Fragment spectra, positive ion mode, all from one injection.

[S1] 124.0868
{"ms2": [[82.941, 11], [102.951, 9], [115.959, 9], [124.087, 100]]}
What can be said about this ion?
Best ion formula, uncertain: C6H10N3+. RT = 7.6 min

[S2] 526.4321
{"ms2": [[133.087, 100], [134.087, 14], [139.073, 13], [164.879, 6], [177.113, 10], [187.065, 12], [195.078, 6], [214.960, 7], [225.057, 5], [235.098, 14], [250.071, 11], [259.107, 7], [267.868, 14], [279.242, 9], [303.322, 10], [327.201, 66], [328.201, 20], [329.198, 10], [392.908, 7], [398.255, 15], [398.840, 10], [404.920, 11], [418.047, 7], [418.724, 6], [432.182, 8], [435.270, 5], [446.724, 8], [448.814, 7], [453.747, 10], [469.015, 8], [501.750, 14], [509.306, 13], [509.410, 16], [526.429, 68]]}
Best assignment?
Best ion formula, uncertain: C27H60NO8+. The call may need more than this one scan. RT = 6.2 min

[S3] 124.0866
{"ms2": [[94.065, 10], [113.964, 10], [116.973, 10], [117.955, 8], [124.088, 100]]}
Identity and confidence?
Likely formula C6H9N3 ([M+H]+, ion C6H10N3+). RT = 6.8 min

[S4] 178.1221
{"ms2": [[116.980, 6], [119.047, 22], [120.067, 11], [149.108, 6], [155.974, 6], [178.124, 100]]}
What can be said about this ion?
Best ion formula, uncertain: C11H16NO+. A better scan would help confirm this. RT = 7.2 min

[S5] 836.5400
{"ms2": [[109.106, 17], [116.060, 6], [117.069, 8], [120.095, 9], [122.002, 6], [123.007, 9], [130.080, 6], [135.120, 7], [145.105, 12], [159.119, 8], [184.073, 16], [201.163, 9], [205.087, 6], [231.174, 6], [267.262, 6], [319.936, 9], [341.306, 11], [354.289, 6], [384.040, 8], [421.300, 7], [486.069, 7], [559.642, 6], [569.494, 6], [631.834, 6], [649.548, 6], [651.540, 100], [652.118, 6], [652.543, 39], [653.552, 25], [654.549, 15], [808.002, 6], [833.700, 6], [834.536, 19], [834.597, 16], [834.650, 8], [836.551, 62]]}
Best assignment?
Best ion formula, uncertain: C46H79NO10P+. RT = 8.5 min

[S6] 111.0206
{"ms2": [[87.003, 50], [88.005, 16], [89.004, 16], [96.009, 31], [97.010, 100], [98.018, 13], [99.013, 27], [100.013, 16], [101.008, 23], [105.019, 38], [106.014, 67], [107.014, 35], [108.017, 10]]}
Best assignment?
No formula scored well. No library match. RT = 5.1 min

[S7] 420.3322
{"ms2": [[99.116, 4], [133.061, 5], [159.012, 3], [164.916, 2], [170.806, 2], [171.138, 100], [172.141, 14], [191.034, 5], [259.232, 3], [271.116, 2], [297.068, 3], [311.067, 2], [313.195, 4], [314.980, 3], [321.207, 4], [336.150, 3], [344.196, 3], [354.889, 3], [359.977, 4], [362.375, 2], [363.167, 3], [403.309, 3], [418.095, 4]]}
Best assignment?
Best ion formula, uncertain: C22H46NO6+. A better scan would help confirm this. (p = 0.78). RT = 7.3 min.
Peak formulas, by exact mass: 171.138: C10H19O2+

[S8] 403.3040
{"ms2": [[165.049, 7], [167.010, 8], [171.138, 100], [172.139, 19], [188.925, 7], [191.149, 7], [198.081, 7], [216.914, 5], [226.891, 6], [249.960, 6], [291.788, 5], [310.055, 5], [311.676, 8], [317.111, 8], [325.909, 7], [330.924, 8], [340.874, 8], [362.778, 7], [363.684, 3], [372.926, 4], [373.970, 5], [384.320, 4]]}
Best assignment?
Tentatively Triethylene glycol bis(2-ethylhexanoate), CCCCC(CC)C(=O)OCCOCCOCCOC(=O)C(CC)CCCC or a related isomer (C22H42O6, [M+H]+). (p = 0.53). RT = 7.3 min.
Candidates for C22H42O6 [M+H]+, with the chance of each: Triethylene glycol bis(2-ethylhexanoate), CCCCC(CC)C(=O)OCCOCCOCCOC(=O)C(CC)CCCC 18%; not listed 82%
Peak formulas, by exact mass: 171.138: C10H19O2+

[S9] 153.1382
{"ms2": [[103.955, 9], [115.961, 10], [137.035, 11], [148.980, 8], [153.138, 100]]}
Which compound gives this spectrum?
Best ion formula, uncertain: C9H17N2+. RT = 7.2 min

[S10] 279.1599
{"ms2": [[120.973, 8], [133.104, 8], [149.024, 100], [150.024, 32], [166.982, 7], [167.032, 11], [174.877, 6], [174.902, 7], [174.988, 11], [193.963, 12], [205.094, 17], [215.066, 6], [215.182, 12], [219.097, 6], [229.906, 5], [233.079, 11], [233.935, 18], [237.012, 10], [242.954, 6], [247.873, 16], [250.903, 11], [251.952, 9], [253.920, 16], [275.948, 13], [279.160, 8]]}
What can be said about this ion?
Likely formula C16H22O4 ([M+H]+, ion C16H23O4+). Some main peaks are unassigned, so the spectrum may be mixed. RT = 5.1 min

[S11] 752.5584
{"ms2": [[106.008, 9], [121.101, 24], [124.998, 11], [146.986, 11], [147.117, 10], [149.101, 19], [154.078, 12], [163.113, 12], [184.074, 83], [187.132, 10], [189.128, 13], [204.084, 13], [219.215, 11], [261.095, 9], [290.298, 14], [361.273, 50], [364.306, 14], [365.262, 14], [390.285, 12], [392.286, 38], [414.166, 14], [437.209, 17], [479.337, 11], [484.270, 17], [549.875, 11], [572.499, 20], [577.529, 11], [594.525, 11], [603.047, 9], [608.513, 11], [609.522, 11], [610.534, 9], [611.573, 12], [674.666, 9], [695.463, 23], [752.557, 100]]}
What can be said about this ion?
Likely formula C43H78NO7P ([M+H]+, ion C43H79NO7P+). Likely class: Glycerophospholipids. (p = 0.75). RT = 8.5 min.
Peak formulas, by exact mass: 752.557: C43H79NO7P+ precursor; 611.573: C42H75O2+; 608.513: C37H71NO3P+; 594.525: C40H68NO2+; 414.166: C19H29NO7P+; 361.273: C23H37O3+; 189.128: C13H17O+; 187.132: C10H19O3+; 184.074: C12H10NO+; 147.117: C11H15+; 121.101: C9H13+

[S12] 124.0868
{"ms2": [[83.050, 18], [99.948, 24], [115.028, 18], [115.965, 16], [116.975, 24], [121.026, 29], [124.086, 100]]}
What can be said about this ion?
Best ion formula, uncertain: C6H10N3+. A better scan would help confirm this. RT = 5.4 min

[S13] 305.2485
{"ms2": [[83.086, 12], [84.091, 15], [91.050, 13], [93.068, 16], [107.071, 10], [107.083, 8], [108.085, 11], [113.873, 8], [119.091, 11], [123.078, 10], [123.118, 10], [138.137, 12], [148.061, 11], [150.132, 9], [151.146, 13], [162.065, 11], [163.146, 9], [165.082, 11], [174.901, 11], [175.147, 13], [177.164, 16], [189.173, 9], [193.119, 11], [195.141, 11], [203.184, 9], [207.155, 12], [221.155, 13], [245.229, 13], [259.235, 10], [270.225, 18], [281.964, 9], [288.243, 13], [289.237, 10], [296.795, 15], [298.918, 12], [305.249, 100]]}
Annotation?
Best ion formula, uncertain: C20H33O2+. RT = 7.0 min

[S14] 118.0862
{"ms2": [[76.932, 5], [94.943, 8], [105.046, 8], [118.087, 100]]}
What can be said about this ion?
Ion formula C5H12NO2+; adduct and structure open. RT = 6.1 min

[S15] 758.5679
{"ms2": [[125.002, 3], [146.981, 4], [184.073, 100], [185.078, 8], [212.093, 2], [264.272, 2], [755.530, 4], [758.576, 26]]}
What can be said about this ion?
A weak lead: PC 34:2, C42H80NO8P, [M+H]+. (p = 0.52). RT = 7.7 min.
Peak formulas, by exact mass: 184.073: C5H15NO4P+

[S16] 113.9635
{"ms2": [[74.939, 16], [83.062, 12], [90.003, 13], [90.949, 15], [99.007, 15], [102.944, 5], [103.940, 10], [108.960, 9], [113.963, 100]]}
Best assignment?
Likely iron adduct ion: FeC2H4NO+. A better scan would help confirm this. (p = 0.81). RT = 5.4 min

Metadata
Acquired on: maXis
Run type: pooled QC
Title: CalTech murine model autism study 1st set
